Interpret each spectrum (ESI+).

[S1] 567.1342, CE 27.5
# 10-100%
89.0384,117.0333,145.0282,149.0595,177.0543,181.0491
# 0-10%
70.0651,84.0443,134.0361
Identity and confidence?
Best ion formula, uncertain: C25H27O15+. Confidence 0.66.
Assigned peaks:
- 181.0491 C9H9O4+
- 177.0543 C10H9O3+
- 149.0595 C9H9O2+
- 145.0282 C9H5O2+
- 117.0333 C8H5O+
- 89.0384 C7H5+
Structure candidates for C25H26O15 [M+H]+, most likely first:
- COc1cc(C=CC(=O)OC(C(=O)O)C(O)C(O)C(OC(=O)c2cc(OC)c(O)c(OC)c2)C(=O)O)ccc1O (in silico): 13%
- none of these: 87%

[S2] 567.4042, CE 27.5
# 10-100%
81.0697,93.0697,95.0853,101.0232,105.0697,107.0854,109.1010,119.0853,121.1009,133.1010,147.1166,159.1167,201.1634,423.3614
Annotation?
Best ion formula, uncertain: C36H55O5+. Confidence 0.80.
Assigned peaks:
- 423.3614 C30H47O+
- 201.1634 C15H21+
- 159.1167 C12H15+
- 147.1166 C11H15+
- 133.1010 C10H13+
- 121.1009 C9H13+
- 119.0853 C9H11+
- 109.1010 C8H13+
- 107.0854 C8H11+
- 105.0697 C8H9+
- 101.0232 C4H5O3+
- 95.0853 C7H11+
- 93.0697 C7H9+
- 81.0697 C6H9+

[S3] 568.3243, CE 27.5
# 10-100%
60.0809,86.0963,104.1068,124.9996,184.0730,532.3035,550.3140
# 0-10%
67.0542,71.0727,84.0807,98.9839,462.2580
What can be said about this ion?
A weak lead: PC 18:1;O2, C26H50NO10P, [M+H]+. Confidence 0.83.
Assigned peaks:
- 550.3140 C26H49NO9P+ (H2O lost)
- 532.3035 C26H47NO8P+ (2 H2O lost)
- 184.0730 C5H15NO4P+
- 124.9996 C2H6O4P+
- 104.1068 C5H14NO+
- 98.9839 H4O4P+
- 86.0963 C5H12N+
- 84.0807 C5H10N+
- 67.0542 C5H7+
- 60.0809 C3H10N+

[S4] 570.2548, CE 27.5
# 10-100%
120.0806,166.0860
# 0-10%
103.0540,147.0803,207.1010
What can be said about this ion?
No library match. Formula candidates: C27H40NO12+ (93% of fragment height). If right, neutral C27H36O12, [M+NH4]+. If C27H40NO12+: fragments: 207.1010 C12H15O3+, 166.0860 C9H12NO2+, 147.0803 C10H11O+, 103.0540 C8H7+.

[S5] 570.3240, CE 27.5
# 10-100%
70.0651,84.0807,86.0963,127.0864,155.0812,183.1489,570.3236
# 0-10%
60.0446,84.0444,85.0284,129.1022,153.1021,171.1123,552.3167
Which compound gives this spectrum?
Best ion formula, uncertain: C25H44N7O8+. The call may need more than this one scan. Confidence 0.57.
Assigned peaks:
- 570.3236 C25H44N7O8+ (precursor)
- 183.1489 C10H19N2O+
- 171.1123 C8H15N2O2+
- 155.0812 C7H11N2O2+
- 153.1021 C8H13N2O+
- 129.1022 C6H13N2O+
- 127.0864 C6H11N2O+
- 86.0963 C5H12N+
- 85.0284 C4H5O2+
- 84.0807 C5H10N+
- 84.0444 C4H6NO+
- 70.0651 C4H8N+
- 60.0446 C2H6NO+

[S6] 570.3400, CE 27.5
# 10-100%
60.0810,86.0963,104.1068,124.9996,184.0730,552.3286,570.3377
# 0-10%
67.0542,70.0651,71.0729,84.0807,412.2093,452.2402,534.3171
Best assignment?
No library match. Formula candidates: C26H53NO10P+ (100% of fragment height); C31H49NNaO7+ (100% of fragment height). If right, neutral C26H52NO10P, [M+H]+. If C26H53NO10P+: fragment formulas: 552.3286 C26H51NO9P+, 534.3171 C26H49NO8P+, 452.2402 C20H39NO8P+, 412.2093 C17H35NO8P+, 184.0730 C5H15NO4P+, 124.9996 C2H6O4P+, 104.1068 C5H14NO+, 86.0963 C5H12N+, 84.0807 C5H10N+, 70.0651 C4H8N+, 67.0542 C5H7+, 60.0810 C3H10N+. Losses from the precursor: H2O to 552.3286.

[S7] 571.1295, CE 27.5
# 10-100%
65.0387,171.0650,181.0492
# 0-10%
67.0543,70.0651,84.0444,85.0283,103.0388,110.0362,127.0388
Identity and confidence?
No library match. Formula: undetermined. Low-mass fragments fit 171.0650 C8H11O4+, 85.0283 C4H5O2+, 70.0651 C4H8N+, 65.0387 C5H5+.

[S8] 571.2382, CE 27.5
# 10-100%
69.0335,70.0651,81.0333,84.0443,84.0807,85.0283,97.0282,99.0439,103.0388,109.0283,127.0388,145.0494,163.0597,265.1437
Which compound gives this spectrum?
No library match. Formula: undetermined. Low-mass fragments fit 145.0494 C6H9O4+, 127.0388 C6H7O3+, 109.0283 C6H5O2+, 103.0388 C4H7O3+, 99.0439 C5H7O2+, 97.0282 C5H5O2+, 85.0283 C4H5O2+, 84.0807 C5H10N+, 84.0443 C4H6NO+, 81.0333 C5H5O+, 70.0651 C4H8N+, 69.0335 C4H5O+. Commonly read as 84.0443 (glutamate or glutamine fragment), 70.0651 (proline immonium), though other structures fit.

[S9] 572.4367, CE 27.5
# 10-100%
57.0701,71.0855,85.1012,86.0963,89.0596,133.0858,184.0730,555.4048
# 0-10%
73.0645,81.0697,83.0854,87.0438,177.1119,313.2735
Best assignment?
[M+NH4]+ of C28H58O10; a weak lead is CCCCCCCCCCOCCOCCOCCOCCOCCOCCOCCOCCOCCO or something close to it. Class: Organooxygen compounds. Confidence 0.51.
Assigned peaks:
- 313.2735 C19H37O3+
- 184.0730 C9H12O4+•
- 177.1119 C8H17O4+
- 133.0858 C6H13O3+
- 89.0596 C4H9O2+
- 87.0438 C4H7O2+
- 85.1012 C6H13+
- 83.0854 C6H11+
- 81.0697 C6H9+
- 73.0645 C4H9O+
- 71.0855 C5H11+
- 57.0701 C4H9+
Structure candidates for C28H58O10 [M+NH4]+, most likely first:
- CCCCCCCCCCOCCOCCOCCOCCOCCOCCOCCOCCOCCO: 51%
- CC(C)CCCCCCCOCCOCCOCCOCCOCCOCCOCCOCCOCCO: 4%
- none of these: 45%

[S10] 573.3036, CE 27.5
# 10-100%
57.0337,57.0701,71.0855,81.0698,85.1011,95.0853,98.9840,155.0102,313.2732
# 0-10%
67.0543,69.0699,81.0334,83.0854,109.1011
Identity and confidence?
Probably LPI 16:0, C25H49O12P, as [M+H]+. Confidence 0.79.
Assigned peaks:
- 313.2732 C19H37O3+
- 155.0102 C3H8O5P+
- 109.1011 C8H13+
- 98.9840 H4O4P+
- 95.0853 C7H11+
- 85.1011 C6H13+
- 83.0854 C6H11+
- 81.0698 C6H9+
- 81.0334 C5H5O+
- 71.0855 C5H11+
- 69.0699 C5H9+
- 67.0543 C5H7+
- 57.0701 C4H9+
- 57.0337 C3H5O+

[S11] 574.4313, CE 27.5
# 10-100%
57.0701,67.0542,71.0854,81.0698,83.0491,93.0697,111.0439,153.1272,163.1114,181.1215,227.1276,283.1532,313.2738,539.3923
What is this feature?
Best ion formula, uncertain: C31H60NO8+.
Assigned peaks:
- 539.3923 C31H55O7+ (H2O + NH3 lost)
- 313.2738 C19H37O3+
- 283.1532 C15H23O5+
- 227.1276 C12H19O4+
- 181.1215 C11H17O2+
- 163.1114 C11H15O+
- 153.1272 C10H17O+
- 111.0439 C6H7O2+
- 93.0697 C7H9+
- 83.0491 C5H7O+
- 81.0698 C6H9+
- 71.0854 C5H11+
- 67.0542 C5H7+
- 57.0701 C4H9+

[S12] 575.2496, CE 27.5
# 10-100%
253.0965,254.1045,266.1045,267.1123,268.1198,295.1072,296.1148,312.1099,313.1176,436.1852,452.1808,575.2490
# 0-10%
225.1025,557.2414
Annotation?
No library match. Formula candidates: C31H35N4O7+ (92% of fragment height).

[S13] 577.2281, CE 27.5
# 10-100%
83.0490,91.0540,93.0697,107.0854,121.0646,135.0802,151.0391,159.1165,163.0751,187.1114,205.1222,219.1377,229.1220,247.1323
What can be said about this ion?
Best ion formula, uncertain: C29H37O12+. Confidence 0.82.
Assigned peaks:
- 247.1323 C15H19O3+
- 229.1220 C15H17O2+
- 219.1377 C14H19O2+
- 205.1222 C13H17O2+
- 187.1114 C13H15O+
- 163.0751 C10H11O2+
- 159.1165 C12H15+
- 151.0391 C8H7O3+
- 135.0802 C9H11O+
- 121.0646 C8H9O+
- 107.0854 C8H11+
- 93.0697 C7H9+
- 91.0540 C7H7+
- 83.0490 C5H7O+

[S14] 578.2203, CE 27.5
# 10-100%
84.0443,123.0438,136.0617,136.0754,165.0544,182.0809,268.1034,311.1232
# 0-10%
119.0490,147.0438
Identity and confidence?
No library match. Formula: undetermined. Low-mass fragments fit 136.0754 C8H10NO+, 136.0617 C5H6N5+, 123.0438 C7H7O2+, 84.0443 C4H6NO+. Commonly read as 136.0754 (tyrosine immonium), 136.0617 (protonated adenine), 84.0443 (glutamate or glutamine fragment), though other structures fit.

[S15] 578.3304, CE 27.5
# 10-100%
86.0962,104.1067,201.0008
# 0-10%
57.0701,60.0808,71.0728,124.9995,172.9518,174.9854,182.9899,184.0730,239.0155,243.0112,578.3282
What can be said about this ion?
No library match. Formula: undetermined. Low-mass fragments fit 104.1067 C5H14NO+, 86.0962 C5H12N+, 60.0808 C3H10N+. Commonly read as 104.1067 (choline), though other structures fit.

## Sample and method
Organism listed for the study: Glycine max
MS platform: Q Exactive
Title: Reference metabolome of Glycine max, several tissues, redundant spectra removed
